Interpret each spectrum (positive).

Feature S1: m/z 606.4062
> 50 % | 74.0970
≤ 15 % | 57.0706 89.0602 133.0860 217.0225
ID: By mass alone: 133.0860 C6H13O3+, 89.0602 C4H9O2+, 74.0970 C4H12N+. tR 4.6 min.

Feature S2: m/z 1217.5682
> 50 % | 120.0809 [C8H10N+]
15–50 % | 191.1178 [C11H15N2O+] 199.0717 [C8H11N2O4+] 213.0877 [C9H13N2O4+] 217.0819 [C8H13N2O5+] 219.1130 [C12H15N2O2+] 231.0971 [C7H13N5O4+•] 233.1502 [C10H21N2O4+] 300.1191 [C12H18N3O6+] 303.3296 318.1300 [C12H20N3O7+] 429.1620 435.1881 447.1732 518.2205 647.2717 665.2746 748.3086 897.4136
≤ 15 % | 84.0450 [C4H6NO+] 171.0764 [C7H11N2O3+] 173.0927 [C7H13N2O3+] 189.0872 [C7H13N2O4+] 203.1019 249.1238 [C13H17N2O3+] 270.1094 [C11H16N3O5+] 275.1381 [C13H17N5O2+•] 282.1088 [C12H16N3O5+] 283.1448 [C17H19N2O2+] 320.1606 [C16H22N3O4+] 328.1130 371.1570 [C15H23N4O7+] 445.2286 536.2344 766.3234 879.4124
ID: Tentative composition C54H81N12O20+. tR 4.6 min.

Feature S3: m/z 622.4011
> 50 % | 89.0601 [C4H9O2+] 133.0860 [C6H13O3+]
≤ 15 % | 87.0449 [C4H7O2+] 89.1179 101.0601 [C5H9O2+] 135.9099 145.0859 [C7H13O3+] 177.1121 [C8H17O4+] 209.0542 303.3208
ID: C27H60NO14+; most likely C27H56O14 as [M+NH4]+. No structure assigned. Likely class: Organooxygen compounds. tR 4.8 min.
Candidates for C27H56O14 [M+NH4]+, with the chance of each: COCCOCCOCCOCCOCCOCCOCCOCCOCCOCCOCCOCCOCCO 24%; OCCOCCOCCOCCOCCOCCOCCCOCCOCCOCCOCCOCCOCCO (in silico) 4%; CC(COCCOCCOCCOCCOCCOCCO)OCCOCCOCCOCCOCCOCCO (in silico) 3%; CC(O)COCCOCCOCCOCCOCCOCCOCCOCCOCCOCCOCCOCCO (in silico) 3%; not listed 66%

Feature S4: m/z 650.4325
> 50 % | 74.0970
15–50 % | 89.0601 [C4H9O2+]
≤ 15 % | 57.0706 [C4H9+] 133.0859 [C6H13O3+]
ID: Tentative composition C29H64NO14+. tR 4.8 min.

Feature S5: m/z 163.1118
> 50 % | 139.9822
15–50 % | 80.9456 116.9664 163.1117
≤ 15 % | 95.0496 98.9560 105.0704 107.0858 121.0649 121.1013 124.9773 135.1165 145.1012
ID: Tentative composition C11H15O+. Some main peaks are unassigned, so the spectrum may be mixed. tR 4.8 min.

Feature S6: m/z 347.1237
> 50 % | 241.0971 [C14H13N2O2+] 287.1028 [C15H15N2O4+] 347.1240 [precursor]
15–50 % | 138.0552 [C7H8NO2+] 164.0709 [C9H10NO2+] 166.0497 [C8H8NO3+] 182.0815 [C9H12NO3+] 226.0864 [C14H12NO2+] 268.0974 [C16H14NO3+] 269.0917 283.1081 [C16H15N2O3+] 301.1180 319.1287 [C16H19N2O5+]
≤ 15 % | 92.0498 [C6H6N+] 120.0446 [C7H6NO+] 122.0605 [C7H8NO+] 198.0910 [C13H12NO+] 212.1067 [C14H14NO+] 214.0869 [C13H12NO2+] 217.1655 217.1909 227.0802 [C10H13NO5+•] 240.1021 [C15H14NO2+] 255.1124 256.0969 [C15H14NO3+] 257.0930 [C14H13N2O3+] 258.1132 [C15H16NO3+] 259.1079 [C14H15N2O3+] 265.0968 [C16H13N2O2+] 267.1134 [C16H15N2O2+] 273.1240 [C15H17N2O3+] 284.0910 286.1086 [C16H16NO4+] 303.3344 311.1010 329.1137 [C17H17N2O5+]
ID: C17H19N2O6+; most likely C17H18N2O6 as [M+H]+. No structure assigned. tR 4.9 min.

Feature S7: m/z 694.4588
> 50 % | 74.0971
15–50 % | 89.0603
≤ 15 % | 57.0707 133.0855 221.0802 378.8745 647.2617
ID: By mass alone: 89.0603 C4H9O2+, 74.0971 C4H12N+. tR 5.0 min.

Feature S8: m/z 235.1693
> 50 % | 179.1067 [C11H15O2+] 235.1692 [precursor]
15–50 % | 57.0706 [C4H9+]
≤ 15 % | 55.0549 [C4H7+] 81.0703 [C6H9+] 95.0492 [C6H7O+] 109.1010 [C8H13+] 135.0810 [C9H11O+] 141.9015 147.1174 [C11H15+] 160.1209 161.0962 [C11H13O+] 217.1576 217.1940 224.1864
ID: Likely 3,5-Ditert-butyl-4-hydroxybenzaldehyde, CC(C)(C)c1cc(C=O)cc(C(C)(C)C)c1O (C15H22O2, [M+H]+). Likely class: Benzene and substituted derivatives. tR 5.0 min.
Candidates for C15H22O2 [M+H]+, with the chance of each: 3,5-Ditert-butyl-4-hydroxybenzaldehyde, CC(C)(C)c1cc(C=O)cc(C(C)(C)C)c1O 75%; 3,5-Di-tert-butylsalicylaldehyde, CC(C)(C)c1cc(C=O)c(O)c(C(C)(C)C)c1 9%; not listed 16%

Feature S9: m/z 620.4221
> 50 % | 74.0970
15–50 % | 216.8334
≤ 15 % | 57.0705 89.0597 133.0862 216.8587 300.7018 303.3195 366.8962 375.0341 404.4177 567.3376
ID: By mass alone: 133.0862 C6H13O3+, 89.0597 C4H9O2+, 74.0970 C4H12N+, 57.0705 C4H9+. tR 5.0 min.

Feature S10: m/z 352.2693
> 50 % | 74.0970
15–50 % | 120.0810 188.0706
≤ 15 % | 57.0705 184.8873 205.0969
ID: By mass alone: 120.0810 C8H10N+, 74.0970 C4H12N+, 57.0705 C4H9+. Formula candidates: C17H38NO6+ (78% of fragment height). tR 5.0 min.

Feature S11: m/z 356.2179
> 50 % | 72.0813 [C4H10N+] 116.0709 [C5H10NO2+]
15–50 % | 73.0475 91.0580 174.0555 [C10H8NO2+] 217.8901 286.0099
≤ 15 % | 70.0657 [C4H8N+] 74.0971 [C4H12N+] 114.0916 [C6H12NO+] 120.0447 [C7H6NO+] 142.0866 [C7H12NO2+] 215.1386 [C10H19N2O3+] 285.0098 303.3249
ID: C17H30N3O5+; most likely C17H29N3O5 as [M+H]+. No structure assigned. Likely class: Carboxylic acids and derivatives. tR 5.1 min.

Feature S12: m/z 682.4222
> 50 % | 89.0602 [C4H9O2+] 133.0859 [C6H13O3+]
15–50 % | 303.3340
≤ 15 % | 87.0446 [C4H7O2+] 101.0600 [C5H9O2+] 145.0861 [C7H13O3+] 177.1128 [C8H17O4+] 427.4205 442.1308 463.3845
ID: C29H64NO16+; most likely C29H60O16 as [M+NH4]+. No structure assigned. tR 5.1 min.
Candidates for C29H60O16 [M+NH4]+, with the chance of each: OCCOCCOCCOCCOCCOCCOCCOCC(O)COCCOCCOCCOCCOCCOCCO (in silico) 9%; COC(O)COCCOCCOCCOCCOCCOCCOCCOCCOCCOCCOCCOCCOCCO 5%; OCCOCCOCCOCCOCCOCCOCC(O)CC(O)COCCOCCOCCOCCOCCOCCO (in silico) 3%; not listed 83%

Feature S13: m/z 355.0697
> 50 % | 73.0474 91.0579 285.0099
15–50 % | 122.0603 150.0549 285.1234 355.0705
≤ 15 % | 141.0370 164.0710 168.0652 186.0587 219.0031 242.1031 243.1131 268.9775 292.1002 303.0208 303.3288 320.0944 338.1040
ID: Likely siloxane background ion. tR 5.2 min.

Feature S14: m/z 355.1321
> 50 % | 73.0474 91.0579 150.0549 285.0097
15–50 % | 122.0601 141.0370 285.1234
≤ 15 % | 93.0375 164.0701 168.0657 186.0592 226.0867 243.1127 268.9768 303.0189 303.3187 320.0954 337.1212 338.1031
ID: By mass alone: 168.0657 C8H10NO3+, 150.0549 C8H8NO2+, 122.0601 C7H8NO+. tR 5.2 min.

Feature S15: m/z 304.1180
> 50 % | 258.1125 [C15H16NO3+]
15–50 % | 304.1176 [precursor]
≤ 15 % | 122.0603 [C7H8NO+] 138.0915 [C8H12NO+] 164.0704 [C9H10NO2+] 190.0858 [C11H12NO2+] 202.1229 [C13H16NO+] 216.1014 230.1167 286.1067
ID: C16H18NO5+; most likely C16H17NO5 as [M+H]+. No structure assigned. tR 5.3 min.

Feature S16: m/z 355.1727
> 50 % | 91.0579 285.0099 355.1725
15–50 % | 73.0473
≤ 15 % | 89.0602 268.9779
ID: Likely siloxane background ion. tR 5.3 min.

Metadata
Species: Synechocystis sp. PCC 6803 substr. GT-T
Instrument: Q Exactive HF
Extract: solid phase extraction
Setting: shaking flask culture
Material: culture supernatant
Study: Non-targeted metabolomics with extracts of 20 cyanobacterial strains - contribution to microbeMASST
Keywords: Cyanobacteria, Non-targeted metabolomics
